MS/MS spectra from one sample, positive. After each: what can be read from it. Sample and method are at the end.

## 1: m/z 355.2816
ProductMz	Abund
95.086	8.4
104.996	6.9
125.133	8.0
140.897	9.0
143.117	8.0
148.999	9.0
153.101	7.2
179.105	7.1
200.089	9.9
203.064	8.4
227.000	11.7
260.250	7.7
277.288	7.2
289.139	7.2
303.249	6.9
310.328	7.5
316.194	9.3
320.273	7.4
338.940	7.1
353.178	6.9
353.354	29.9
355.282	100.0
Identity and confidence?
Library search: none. No confident formula. Small ions: 125.133 C9H17+, 95.086 C7H11+. Elutes at 8.2 min.

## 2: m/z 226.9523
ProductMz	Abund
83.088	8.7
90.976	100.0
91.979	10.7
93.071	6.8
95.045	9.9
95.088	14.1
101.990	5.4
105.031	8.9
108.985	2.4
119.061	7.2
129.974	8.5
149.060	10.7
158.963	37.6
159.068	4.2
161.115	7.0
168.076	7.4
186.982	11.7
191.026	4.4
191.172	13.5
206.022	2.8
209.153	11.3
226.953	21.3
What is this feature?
Reads as salt cluster ion (C3HO4F3Na3+). This scan alone may not settle the call. Elutes at 8.2 min.

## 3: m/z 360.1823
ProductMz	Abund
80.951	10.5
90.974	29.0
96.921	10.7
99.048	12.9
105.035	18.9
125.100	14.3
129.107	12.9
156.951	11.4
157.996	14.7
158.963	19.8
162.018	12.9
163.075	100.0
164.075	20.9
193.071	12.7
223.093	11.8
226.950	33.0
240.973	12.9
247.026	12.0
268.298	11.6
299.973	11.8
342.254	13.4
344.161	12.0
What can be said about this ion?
Tentative composition C20H26NO5+. Much of the strong signal is not assigned to this ion. Elutes at 8.4 min.

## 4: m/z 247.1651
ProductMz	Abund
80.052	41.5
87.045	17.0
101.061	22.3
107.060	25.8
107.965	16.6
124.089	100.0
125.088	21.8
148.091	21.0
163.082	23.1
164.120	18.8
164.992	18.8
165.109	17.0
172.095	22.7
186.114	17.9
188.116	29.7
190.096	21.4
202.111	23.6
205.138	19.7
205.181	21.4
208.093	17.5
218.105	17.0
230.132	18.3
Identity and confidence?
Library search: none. No confident formula. Small ions: 101.061 C5H9O2+, 87.045 C4H7O2+. Elutes at 8.3 min.

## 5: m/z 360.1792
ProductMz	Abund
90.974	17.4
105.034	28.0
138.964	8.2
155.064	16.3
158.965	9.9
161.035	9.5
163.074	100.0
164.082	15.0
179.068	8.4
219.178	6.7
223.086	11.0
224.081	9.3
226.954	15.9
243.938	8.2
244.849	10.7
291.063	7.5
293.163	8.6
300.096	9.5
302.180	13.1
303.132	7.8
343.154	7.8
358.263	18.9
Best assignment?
Tentative composition C20H26NO5+. This scan alone may not settle the call. Much of the strong signal is not assigned to this ion. Elutes at 8.0 min.

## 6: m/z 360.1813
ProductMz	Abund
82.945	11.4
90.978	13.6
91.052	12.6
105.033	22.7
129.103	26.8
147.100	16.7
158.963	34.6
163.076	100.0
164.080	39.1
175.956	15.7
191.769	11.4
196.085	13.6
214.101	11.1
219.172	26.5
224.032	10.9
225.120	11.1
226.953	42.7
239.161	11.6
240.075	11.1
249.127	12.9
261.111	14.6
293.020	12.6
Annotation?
Tentative composition C20H26NO5+. Much of the strong signal is not assigned to this ion. Elutes at 8.3 min.

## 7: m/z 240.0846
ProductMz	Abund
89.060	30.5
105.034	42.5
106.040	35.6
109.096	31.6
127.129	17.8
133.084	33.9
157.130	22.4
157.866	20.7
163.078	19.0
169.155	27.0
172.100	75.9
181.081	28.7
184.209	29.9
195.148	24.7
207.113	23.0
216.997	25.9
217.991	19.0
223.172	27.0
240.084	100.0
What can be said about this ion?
Tentative composition C9H15NNaO5+. Another ion of the same compound would help confirm this. Much of the strong signal is not assigned to this ion. Elutes at 8.0 min.

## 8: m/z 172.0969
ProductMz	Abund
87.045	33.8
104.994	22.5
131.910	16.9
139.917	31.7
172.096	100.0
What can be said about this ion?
Tentative composition C8H14NO3+. Elutes at 8.4 min.

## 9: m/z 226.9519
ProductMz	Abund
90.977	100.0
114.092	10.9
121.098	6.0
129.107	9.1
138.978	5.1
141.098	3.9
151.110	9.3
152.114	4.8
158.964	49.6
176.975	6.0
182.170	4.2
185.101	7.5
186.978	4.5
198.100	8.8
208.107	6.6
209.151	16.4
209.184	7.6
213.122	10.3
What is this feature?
Reads as salt cluster ion (C3HO4F3Na3+). This scan alone may not settle the call. Elutes at 8.2 min.

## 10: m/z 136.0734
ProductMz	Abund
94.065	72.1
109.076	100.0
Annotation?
The ion is C6H11NNaO+. Another ion of the same compound would help confirm this. Elutes at 8.4 min.

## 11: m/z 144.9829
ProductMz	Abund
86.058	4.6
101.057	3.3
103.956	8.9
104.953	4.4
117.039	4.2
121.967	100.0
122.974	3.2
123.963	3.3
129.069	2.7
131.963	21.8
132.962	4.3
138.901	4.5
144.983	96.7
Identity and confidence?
Reads as iron adduct ion (FeC3H7NO2+). Elutes at 8.2 min.

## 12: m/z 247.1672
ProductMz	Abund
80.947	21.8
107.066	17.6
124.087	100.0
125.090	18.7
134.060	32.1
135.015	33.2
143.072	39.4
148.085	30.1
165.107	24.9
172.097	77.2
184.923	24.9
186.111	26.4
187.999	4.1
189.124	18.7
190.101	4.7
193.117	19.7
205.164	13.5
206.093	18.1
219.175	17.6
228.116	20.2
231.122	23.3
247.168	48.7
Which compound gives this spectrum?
Tentative composition C12H19N6+. This spectrum alone may not be enough to confirm it. Much of the strong signal is not assigned to this ion. Elutes at 8.1 min.

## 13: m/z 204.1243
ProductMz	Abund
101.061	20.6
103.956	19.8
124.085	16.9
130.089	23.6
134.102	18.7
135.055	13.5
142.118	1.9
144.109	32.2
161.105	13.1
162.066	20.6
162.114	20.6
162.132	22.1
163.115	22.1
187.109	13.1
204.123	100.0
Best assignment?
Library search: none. No confident formula. Losses from the precursor: C2H2O to 162.114. Small ions: 101.061 C5H9O2+. Elutes at 8.1 min.

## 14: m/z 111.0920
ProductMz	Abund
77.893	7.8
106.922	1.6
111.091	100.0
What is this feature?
Tentative composition C6H11N2+. Another ion of the same compound would help confirm this. Elutes at 8.2 min.

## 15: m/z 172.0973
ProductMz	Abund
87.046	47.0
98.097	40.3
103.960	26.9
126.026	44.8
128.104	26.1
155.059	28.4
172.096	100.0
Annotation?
Tentative composition C8H14NO3+. This scan alone may not settle the call. Elutes at 8.3 min.

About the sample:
Source: Homo sapiens
Instrument: maXis (Bruker Daltonics maXis series)
Preparation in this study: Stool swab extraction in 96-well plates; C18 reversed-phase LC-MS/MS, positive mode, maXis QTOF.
Run details: material: human stool
Dataset: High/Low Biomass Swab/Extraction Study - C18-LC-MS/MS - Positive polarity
Tags: HighBiomass, LowBiomass
MassIVE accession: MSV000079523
